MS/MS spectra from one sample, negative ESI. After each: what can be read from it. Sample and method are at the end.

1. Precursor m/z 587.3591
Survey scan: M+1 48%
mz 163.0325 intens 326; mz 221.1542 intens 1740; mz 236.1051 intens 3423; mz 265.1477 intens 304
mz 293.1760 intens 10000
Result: Main product ions: 293.1760 C17H25O4-, 221.1542 C14H21O2-. Best ion formula, uncertain: C34H51O8-. Estimated probability 0.77. It comes off at 1.2 min. Energy setting: 21.5.

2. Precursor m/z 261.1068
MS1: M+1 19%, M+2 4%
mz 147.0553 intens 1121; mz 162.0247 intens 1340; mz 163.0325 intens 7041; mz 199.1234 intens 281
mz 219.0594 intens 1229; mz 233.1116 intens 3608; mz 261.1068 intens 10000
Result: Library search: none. No formula scored well. Neutral losses: CO to 233.1116, C3H6 to 219.0594. It comes off at 1.2 min. Energy setting: 21.5.

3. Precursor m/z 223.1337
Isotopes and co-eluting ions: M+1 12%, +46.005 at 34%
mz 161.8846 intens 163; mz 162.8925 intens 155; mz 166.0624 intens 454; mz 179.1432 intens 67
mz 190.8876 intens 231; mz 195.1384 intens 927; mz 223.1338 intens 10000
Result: Ion formula C13H19O3-; adduct and structure open. Possibly formed in the source. It comes off at 1.2 min. Energy setting: 21.5.

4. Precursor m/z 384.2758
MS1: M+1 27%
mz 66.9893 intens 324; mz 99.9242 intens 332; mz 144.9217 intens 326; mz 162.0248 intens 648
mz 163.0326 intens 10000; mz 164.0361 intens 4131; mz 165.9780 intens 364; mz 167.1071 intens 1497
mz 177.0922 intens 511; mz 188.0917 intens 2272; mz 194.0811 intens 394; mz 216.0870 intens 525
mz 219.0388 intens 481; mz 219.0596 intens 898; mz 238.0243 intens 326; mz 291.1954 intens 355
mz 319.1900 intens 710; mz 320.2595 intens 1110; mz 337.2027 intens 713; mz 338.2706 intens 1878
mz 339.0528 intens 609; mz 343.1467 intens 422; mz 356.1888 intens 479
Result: Assigned ions: 338.2706 C20H36NO3-, 320.2595 C20H34NO2-, 167.1071 C10H15O2-. Best ion formula, uncertain: C21H38NO5-. It comes off at 1.2 min. Energy setting: 21.5.

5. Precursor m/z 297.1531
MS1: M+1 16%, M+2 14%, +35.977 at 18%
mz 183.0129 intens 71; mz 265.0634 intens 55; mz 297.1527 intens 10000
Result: Ion C16H25O3S-, likely [M-H]- of C16H26O3S; structure open. A better scan would help confirm this. Estimated probability 0.72. It comes off at 1.2 min. Energy setting: 21.5.

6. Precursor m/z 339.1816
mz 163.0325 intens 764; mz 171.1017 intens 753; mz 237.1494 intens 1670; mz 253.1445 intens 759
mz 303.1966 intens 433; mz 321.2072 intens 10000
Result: Best ion formula, uncertain: C18H27O6-. A better scan would help confirm this. Much of the strong signal is not assigned to this ion. The spectrum may be mixed. It comes off at 1.2 min. Energy setting: 21.5.

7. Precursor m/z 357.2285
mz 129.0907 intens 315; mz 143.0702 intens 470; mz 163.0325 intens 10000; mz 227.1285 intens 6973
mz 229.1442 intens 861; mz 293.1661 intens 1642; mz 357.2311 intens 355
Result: Ion formula C19H33O6-; adduct and structure open. Another ion of the same compound would help confirm this. Much of the strong signal is not assigned to this ion. The spectrum may be mixed. It comes off at 1.1 min. Energy setting: 21.5.

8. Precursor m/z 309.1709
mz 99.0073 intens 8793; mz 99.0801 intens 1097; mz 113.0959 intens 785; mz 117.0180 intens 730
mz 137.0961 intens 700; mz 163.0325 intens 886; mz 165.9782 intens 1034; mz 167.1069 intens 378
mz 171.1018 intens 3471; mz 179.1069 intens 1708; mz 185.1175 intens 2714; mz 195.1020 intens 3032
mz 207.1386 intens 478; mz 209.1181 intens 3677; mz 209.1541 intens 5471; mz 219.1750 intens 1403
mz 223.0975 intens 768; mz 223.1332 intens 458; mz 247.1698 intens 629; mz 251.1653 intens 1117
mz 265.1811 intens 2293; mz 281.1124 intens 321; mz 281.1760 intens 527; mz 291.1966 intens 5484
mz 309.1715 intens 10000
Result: Main product ions: 265.1811 C16H25O3-, 209.1541 C13H21O2-, 209.1181 C12H17O3-, 195.1020 C11H15O3-, 185.1175 C10H17O3-, 171.1018 C9H15O3-. Ion C17H25O5-, likely [M-H]- of C17H26O5; structure open. Estimated probability 0.86. The spectrum may be mixed. It comes off at 1.1 min. Energy setting: 21.5.

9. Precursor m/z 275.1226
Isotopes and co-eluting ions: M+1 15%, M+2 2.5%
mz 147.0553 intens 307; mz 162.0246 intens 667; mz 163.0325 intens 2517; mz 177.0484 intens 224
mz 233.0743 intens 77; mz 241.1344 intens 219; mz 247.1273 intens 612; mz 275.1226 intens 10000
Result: Peaks explained: 247.1273 C14H19N2S-, 241.1344 C15H17N2O-, 177.0484 C9H9N2S-. Ion C15H19N2OS-, likely [M-H]- of C15H20N2OS; structure open. It comes off at 1.2 min. Energy setting: 21.5.

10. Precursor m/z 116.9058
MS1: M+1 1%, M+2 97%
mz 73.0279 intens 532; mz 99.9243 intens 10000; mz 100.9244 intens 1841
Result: Reads as inorganic or metal-containing ion. A better scan would help confirm this. Estimated probability 0.78. It comes off at 1.2 min. Energy setting: 21.5.

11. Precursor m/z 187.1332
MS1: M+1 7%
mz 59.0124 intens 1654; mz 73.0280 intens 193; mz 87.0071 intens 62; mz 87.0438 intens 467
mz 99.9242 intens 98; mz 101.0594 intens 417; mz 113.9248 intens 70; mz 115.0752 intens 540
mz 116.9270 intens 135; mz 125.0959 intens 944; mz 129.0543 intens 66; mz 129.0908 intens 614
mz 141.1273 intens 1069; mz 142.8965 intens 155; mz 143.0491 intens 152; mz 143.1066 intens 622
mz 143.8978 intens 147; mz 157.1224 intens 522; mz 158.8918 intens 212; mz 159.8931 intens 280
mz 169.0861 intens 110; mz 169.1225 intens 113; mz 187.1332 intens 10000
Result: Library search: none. No formula scored well. Neutral losses: CH2O to 157.1224, CH2O2 to 141.1273. It comes off at 1.1 min. Energy setting: 21.5.

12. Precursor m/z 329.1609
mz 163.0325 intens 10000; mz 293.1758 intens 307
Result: Ion formula C16H25O7-; adduct and structure open. A better scan would help confirm this. Much of the strong signal is not assigned to this ion. The spectrum may be mixed. It comes off at 1.2 min. Energy setting: 21.5.

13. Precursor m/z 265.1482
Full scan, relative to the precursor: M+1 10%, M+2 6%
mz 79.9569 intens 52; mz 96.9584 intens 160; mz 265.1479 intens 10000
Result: Ion formula C12H25O4S-; adduct and structure open. A better scan would help confirm this. It comes off at 1.2 min. Energy setting: 21.5.

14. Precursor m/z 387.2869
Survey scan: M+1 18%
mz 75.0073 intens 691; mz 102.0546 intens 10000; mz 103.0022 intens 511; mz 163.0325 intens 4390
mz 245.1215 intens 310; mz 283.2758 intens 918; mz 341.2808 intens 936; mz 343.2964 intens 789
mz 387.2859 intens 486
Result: Best ion formula, uncertain: C20H39N2O5-. A better scan would help confirm this. It comes off at 1.2 min. Energy setting: 21.5.

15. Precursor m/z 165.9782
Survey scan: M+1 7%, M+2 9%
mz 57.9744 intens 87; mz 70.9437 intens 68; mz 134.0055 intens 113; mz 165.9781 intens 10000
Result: Reads as inorganic or metal-containing ion. A better scan would help confirm this. Estimated probability 0.78. It comes off at 1.2 min. Energy setting: 21.5.

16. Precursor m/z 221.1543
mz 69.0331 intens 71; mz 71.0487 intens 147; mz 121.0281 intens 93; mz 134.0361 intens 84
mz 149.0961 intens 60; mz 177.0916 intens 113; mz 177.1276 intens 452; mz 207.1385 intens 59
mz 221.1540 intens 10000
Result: Best ion formula, uncertain: C14H21O2-. A better scan would help confirm this. Estimated probability 0.78. The spectrum may be mixed. It comes off at 1.2 min. Energy setting: 21.5.

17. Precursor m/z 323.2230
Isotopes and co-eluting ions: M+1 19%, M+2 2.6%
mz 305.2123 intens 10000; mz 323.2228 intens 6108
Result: Ion C19H31O4-, likely [M-H]- of C19H32O4; structure open. Estimated probability 0.85. It comes off at 1.2 min. Energy setting: 21.5.

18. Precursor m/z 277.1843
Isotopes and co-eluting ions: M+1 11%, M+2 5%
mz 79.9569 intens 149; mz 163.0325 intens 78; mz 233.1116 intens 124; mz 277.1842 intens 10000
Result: Best ion formula, uncertain: C14H29O3S-. A better scan would help confirm this. It comes off at 1.2 min. Energy setting: 21.5.

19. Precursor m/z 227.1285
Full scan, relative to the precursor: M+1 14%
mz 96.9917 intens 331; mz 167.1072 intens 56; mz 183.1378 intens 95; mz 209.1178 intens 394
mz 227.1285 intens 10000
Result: Best ion formula, uncertain: C12H19O4-. A better scan would help confirm this. Estimated probability 0.80. It comes off at 1.2 min. Energy setting: 21.5.

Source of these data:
Source: Solanum lycopersicum
MS platform: Thermo Q Exactive Plus Orbitrap
Strain: Moneymaker
Extract: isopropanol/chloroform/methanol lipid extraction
Treatment: control (no waterlogging)
Method: C30 reversed phase, negative mode
Material: roots
Project: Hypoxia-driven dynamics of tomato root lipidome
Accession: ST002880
